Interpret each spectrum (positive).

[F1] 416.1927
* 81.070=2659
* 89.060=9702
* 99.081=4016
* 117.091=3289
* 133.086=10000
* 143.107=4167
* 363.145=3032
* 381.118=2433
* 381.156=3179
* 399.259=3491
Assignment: C19H30NO9+; most likely C19H26O9 as [M+NH4]+. No structure assigned. It comes off at 283 s.
Fragment ions: 81.070: C6H9+; 89.060: C4H9O2+; 99.081: C6H11O+; 117.091: C6H13O2+; 133.086: C6H13O3+; 143.107: C8H15O2+; 363.145: C19H23O7+ loss of 2 H2O + NH3; 381.156: C19H25O8+ loss of H2O + NH3

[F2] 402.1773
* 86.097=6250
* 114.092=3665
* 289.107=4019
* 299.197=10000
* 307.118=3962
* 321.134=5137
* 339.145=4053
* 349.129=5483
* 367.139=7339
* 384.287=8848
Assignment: Ion formula C18H28NO9+; adduct and structure open. It comes off at 290 s.
Fragment ions: 289.107: C16H17O5+; 307.118: C16H19O6+ loss of C2H9NO3; 321.134: C17H21O6+ loss of CH7NO3; 339.145: C17H23O7+ loss of CH5NO2; 349.129: C18H21O7+ loss of 2 H2O + NH3; 367.139: C18H23O8+ loss of H2O + NH3

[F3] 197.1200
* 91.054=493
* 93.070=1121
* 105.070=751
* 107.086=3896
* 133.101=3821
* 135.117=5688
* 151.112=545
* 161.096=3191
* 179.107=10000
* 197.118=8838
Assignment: C11H17O3+; most likely C11H16O3 as [M+H]+. No structure assigned. It comes off at 294 s.
Fragment ions: 91.054: C7H7+; 93.070: C7H9+; 105.070: C8H9+ loss of C3H8O3; 107.086: C8H11+ loss of C3H6O3; 133.101: C10H13+ loss of CH2O2 + H2O; 135.117: C10H15+ loss of CH2O3; 151.112: C10H15O+ loss of CH2O2; 161.096: C11H13O+ loss of 2 H2O; 179.107: C11H15O2+ loss of H2O; 197.118: C11H17O3+ (precursor)
Structure candidates for C11H16O3 [M+H]+, most likely first: 0.29 Loliolide, CC1(C)CC(O)CC2(C)OC(=O)C=C12; 0.71 something else

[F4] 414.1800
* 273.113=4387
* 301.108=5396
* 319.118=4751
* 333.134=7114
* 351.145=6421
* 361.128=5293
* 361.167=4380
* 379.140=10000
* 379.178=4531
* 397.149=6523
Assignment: Reads as metal adduct ion. It comes off at 297 s.

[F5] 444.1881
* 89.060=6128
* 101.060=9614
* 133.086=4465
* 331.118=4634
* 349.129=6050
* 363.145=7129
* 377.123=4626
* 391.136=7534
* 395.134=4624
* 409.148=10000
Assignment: C20H30NO10+; most likely C20H26O10 as [M+NH4]+. No structure assigned. It comes off at 307 s.
Fragment ions: 89.060: C4H9O2+; 101.060: C5H9O2+; 133.086: C6H13O3+; 331.118: C18H19O6+; 349.129: C18H21O7+ loss of C2H9NO3; 363.145: C19H23O7+ loss of CH7NO3; 377.123: C19H21O8+ loss of CH9NO2; 395.134: C19H23O9+ loss of CH7NO

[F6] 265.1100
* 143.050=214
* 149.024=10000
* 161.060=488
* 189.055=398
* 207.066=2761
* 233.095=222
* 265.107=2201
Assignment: Best ion formula, uncertain: C14H17O5+. It comes off at 319 s.
Fragment ions: 149.024: C8H5O3+; 161.060: C10H9O2+; 207.066: C11H11O4+ loss of C3H6O; 265.107: C14H17O5+ (precursor)

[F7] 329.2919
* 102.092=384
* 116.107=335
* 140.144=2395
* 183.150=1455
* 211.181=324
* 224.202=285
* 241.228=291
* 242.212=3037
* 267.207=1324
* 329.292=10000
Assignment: Candidate ion formulas, none certain: C17H37N4O2+ (score 0.32, explains 86%). Low-mass fragments fit 140.144 C9H18N+, 116.107 C6H14NO+, 102.092 C5H12NO+. It comes off at 320 s.

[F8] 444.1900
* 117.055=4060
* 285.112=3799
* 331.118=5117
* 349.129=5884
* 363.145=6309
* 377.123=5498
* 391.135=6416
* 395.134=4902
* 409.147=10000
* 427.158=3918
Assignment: Low-mass fragments fit 117.055 C5H9O3+. It comes off at 320 s.

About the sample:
Source given for the study: environmental samples
Instrument: Q Exactive
Sample: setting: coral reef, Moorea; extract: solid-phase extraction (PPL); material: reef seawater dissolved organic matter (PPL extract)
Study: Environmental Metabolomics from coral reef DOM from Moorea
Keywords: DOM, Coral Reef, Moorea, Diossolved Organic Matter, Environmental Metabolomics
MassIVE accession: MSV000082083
